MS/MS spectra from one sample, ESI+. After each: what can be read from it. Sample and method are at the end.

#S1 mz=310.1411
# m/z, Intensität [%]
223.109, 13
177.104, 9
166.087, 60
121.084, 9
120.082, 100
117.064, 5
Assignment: Likely Ser-Gly-Phe, NC(CO)C(=O)NCC(=O)NC(Cc1ccccc1)C(=O)O or a close isomer (C14H19N3O5, [M+H]+). Eluted at 99 s.
Peak assignments: 223.109 = C11H15N2O3+ (C3H5NO2 lost) | 177.104 = C10H13N2O+ (C4H7NO4 lost) | 166.087 = C9H12NO2+ (C5H8N2O3 lost) | 120.082 = C8H10N+ (C6H10N2O5 lost)
Candidates for C14H19N3O5 [M+H]+, with the chance of each: Ser-Gly-Phe, NC(CO)C(=O)NCC(=O)NC(Cc1ccccc1)C(=O)O (0.75) | not listed (0.25)

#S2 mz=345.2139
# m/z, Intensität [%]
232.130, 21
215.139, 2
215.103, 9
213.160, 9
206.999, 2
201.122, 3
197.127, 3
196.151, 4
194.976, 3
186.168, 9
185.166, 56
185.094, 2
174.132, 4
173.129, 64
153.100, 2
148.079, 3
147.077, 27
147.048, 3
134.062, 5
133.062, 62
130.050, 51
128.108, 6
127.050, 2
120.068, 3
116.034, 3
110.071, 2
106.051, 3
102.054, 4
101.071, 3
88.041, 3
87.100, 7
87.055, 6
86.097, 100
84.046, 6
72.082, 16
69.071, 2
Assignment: Likely formula C15H28N4O5 ([M+H]+, ion C15H29N4O5+). Eluted at 30 s.
Peak assignments: 232.130 = C9H18N3O4+ (C6H11NO lost) | 215.103 = C9H15N2O4+ (C6H14N2O lost) | 213.160 = C11H21N2O2+ (C4H8N2O3 lost) | 185.166 = C10H21N2O+ (C5H8N2O4 lost) | 173.129 = C8H17N2O2+ (C7H12N2O3 lost) | 147.077 = C5H11N2O3+ (C10H18N2O2 lost) | 133.062 = C4H9N2O3+ | 130.050 = C5H8NO3+ | 128.108 = C7H14NO+ | 87.055 = C3H7N2O+ | 86.097 = C5H12N+ | 84.046 = C4H6NO+ | 72.082 = C4H10N+
Candidates for C15H28N4O5 [M+H]+, with the chance of each: Leu-Val-Asn, CC(C)CC(N)C(=O)NC(C(=O)NC(CC(N)=O)C(=O)O)C(C)C (0.34) | Val-Ile-Asn, CCC(C)C(NC(=O)C(N)C(C)C)C(=O)NC(CC(N)=O)C(=O)O (0.08) | Ile-Val-Asn, CCC(C)C(N)C(=O)NC(C(=O)NC(CC(N)=O)C(=O)O)C(C)C (0.06) | not listed (0.52)

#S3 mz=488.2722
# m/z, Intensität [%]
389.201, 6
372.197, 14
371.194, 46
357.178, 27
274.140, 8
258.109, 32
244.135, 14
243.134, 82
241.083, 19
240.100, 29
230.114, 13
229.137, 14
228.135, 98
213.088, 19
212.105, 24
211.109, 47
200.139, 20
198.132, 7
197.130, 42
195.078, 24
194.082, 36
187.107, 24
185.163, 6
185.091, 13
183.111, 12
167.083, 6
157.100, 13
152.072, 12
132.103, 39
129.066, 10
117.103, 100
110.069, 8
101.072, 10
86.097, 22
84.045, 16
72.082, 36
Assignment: Ion formula probably C21H38N5O8+. Eluted at 162 s.
Peak assignments: 371.194 = C16H27N4O6+ (C5H11NO2 lost) | 357.178 = C15H25N4O6+ (C6H13NO2 lost) | 274.140 = C11H20N3O5+ | 258.109 = C10H16N3O5+ | 243.134 = C11H19N2O4+ | 241.083 = C10H13N2O5+ | 240.100 = C10H14N3O4+ | 230.114 = C9H16N3O4+ | 228.135 = C10H18N3O3+ | 213.088 = C9H13N2O4+ | 212.105 = C9H14N3O3+ | 211.109 = C10H15N2O3+ | 200.139 = C9H18N3O2+ | 197.130 = C10H17N2O2+ | 195.078 = C9H11N2O3+ | 194.082 = C10H12NO3+ | 185.091 = C6H11N5O2+• | 183.111 = C4H15N4O4+ | 167.083 = C8H11N2O2+ | 152.072 = C8H10NO2+ | 132.103 = C6H14NO2+ | 129.066 = C5H9N2O2+ | 117.103 = C5H13N2O+ | 101.072 = C4H9N2O+ | 86.097 = C5H12N+ | 84.045 = C4H6NO+ | 72.082 = C4H10N+

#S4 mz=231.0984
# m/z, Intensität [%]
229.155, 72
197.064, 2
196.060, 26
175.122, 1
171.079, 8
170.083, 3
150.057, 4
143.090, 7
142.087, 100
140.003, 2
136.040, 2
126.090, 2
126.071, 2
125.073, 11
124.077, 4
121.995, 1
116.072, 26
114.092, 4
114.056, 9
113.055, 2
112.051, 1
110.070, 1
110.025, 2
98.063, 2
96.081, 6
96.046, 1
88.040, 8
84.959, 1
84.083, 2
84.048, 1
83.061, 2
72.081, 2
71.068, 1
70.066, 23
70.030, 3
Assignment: [M+H]+ of C9H14N2O5; a weak lead is Aspartyl-proline, NC(CC(=O)O)C(=O)N1CCCC1C(=O)O or something close to it. Class: Carboxylic acids and derivatives. Eluted at 20 s.
Peak assignments: 196.060 = C9H10NO4+ (H2O + NH3 lost) | 171.079 = C7H11N2O3+ (C2H4O2 lost) | 142.087 = C7H12NO2+ (C2H3NO3 lost) | 124.077 = C7H10NO+ (C2H5NO4 lost) | 116.072 = C5H10NO2+ (C4H5NO3 lost) | 114.056 = C5H8NO2+ (C4H7NO3 lost) | 96.081 = C6H10N+ (C3H5NO5 lost) | 88.040 = C3H6NO2+ (C6H9NO3 lost) | 70.066 = C4H8N+ (C5H7NO5 lost)
Candidates for C9H14N2O5 [M+H]+, with the chance of each: Aspartyl-proline, NC(CC(=O)O)C(=O)N1CCCC1C(=O)O (0.64) | not listed (0.36)

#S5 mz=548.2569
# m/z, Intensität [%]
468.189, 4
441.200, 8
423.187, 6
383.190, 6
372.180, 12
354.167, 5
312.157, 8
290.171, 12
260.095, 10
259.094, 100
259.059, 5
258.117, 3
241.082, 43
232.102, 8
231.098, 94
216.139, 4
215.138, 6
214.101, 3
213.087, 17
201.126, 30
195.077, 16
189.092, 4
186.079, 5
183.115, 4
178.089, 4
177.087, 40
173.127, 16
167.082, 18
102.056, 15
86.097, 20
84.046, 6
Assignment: Fragments with one fitting formula: 102.056 C4H8NO2+, 86.097 C5H12N+. Possible markers: 86.097 (leucine or isoleucine immonium). Eluted at 152 s.

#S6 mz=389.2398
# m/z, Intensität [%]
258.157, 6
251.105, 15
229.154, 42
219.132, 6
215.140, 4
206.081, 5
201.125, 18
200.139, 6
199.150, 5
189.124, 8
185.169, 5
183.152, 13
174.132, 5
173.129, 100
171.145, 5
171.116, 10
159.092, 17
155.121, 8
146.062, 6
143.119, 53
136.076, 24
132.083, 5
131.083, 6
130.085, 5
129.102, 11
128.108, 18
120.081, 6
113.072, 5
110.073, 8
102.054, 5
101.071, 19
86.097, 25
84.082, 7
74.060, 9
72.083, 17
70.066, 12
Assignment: Likely formula C17H32N4O6 ([M+H]+, ion C17H33N4O6+). Eluted at 154 s.
Peak assignments: 229.154 = C11H21N2O3+ (C6H12N2O3 lost) | 215.140 = C10H19N2O3+ (C7H14N2O3 lost) | 206.081 = C11H12NO3+ (C6H21N3O3 lost) | 201.125 = C9H17N2O3+ (C8H16N2O3 lost) | 200.139 = C9H18N3O2+ (C8H15NO4 lost) | 199.150 = C15H19+ (C2H14N4O6 lost) | 189.124 = C8H17N2O3+ | 173.129 = C8H17N2O2+ | 171.116 = C13H15+ | 159.092 = C10H11N2+ | 143.119 = C7H15N2O+ | 136.076 = C8H10NO+ | 129.102 = C6H13N2O+ | 128.108 = C7H14NO+ | 120.081 = C8H10N+ | 113.072 = C5H9N2O+ | 101.071 = C4H9N2O+ | 86.097 = C5H12N+ | 84.082 = C5H10N+ | 74.060 = C3H8NO+ | 70.066 = C4H8N+

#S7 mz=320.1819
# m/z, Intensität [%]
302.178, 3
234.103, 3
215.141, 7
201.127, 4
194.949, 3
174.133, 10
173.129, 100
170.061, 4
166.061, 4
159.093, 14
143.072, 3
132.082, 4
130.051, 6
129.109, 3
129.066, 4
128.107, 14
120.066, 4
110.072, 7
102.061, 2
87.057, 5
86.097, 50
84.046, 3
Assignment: Likely formula C13H25N3O6 ([M+H]+, ion C13H26N3O6+). Class: Polypeptides. Eluted at 47 s.
Peak assignments: 215.141 = C10H19N2O3+ (C3H7NO3 lost) | 173.129 = C8H17N2O2+ (C5H9NO4 lost) | 170.061 = C11H8NO+ (C2H18N2O5 lost) | 159.093 = C10H11N2+ (C3H15NO6 lost) | 132.082 = C9H10N+ (C4H16N2O6 lost) | 130.051 = C5H8NO3+ (C8H18N2O3 lost) | 128.107 = C7H14NO+ (C6H12N2O5 lost) | 110.072 = C5H8N3+ | 87.057 = C3H7N2O+ | 86.097 = C5H12N+
Candidates for C13H25N3O6 [M+H]+, with the chance of each: Ser-Ile-Thr, CCC(C)C(NC(=O)C(N)CO)C(=O)NC(C(=O)O)C(C)O (0.30) | Ser-Leu-Thr, CC(C)CC(NC(=O)C(N)CO)C(=O)NC(C(=O)O)C(C)O (0.07) | not listed (0.63)

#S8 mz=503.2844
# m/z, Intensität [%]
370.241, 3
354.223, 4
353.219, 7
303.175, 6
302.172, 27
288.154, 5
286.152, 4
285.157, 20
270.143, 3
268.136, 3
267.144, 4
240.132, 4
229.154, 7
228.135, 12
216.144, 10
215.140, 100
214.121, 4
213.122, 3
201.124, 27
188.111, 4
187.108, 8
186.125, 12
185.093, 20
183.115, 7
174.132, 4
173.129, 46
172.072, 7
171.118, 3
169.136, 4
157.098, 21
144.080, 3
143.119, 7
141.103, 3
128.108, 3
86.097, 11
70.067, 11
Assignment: Fragments with one fitting formula: 143.119 C7H15N2O+, 86.097 C5H12N+, 70.067 C4H8N+. Eluted at 163 s.

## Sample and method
Organism: Acinonyx jubatus
Instrument: maXis
Sample: treatment: pre-transition diet; material: feces; health: healthy
Data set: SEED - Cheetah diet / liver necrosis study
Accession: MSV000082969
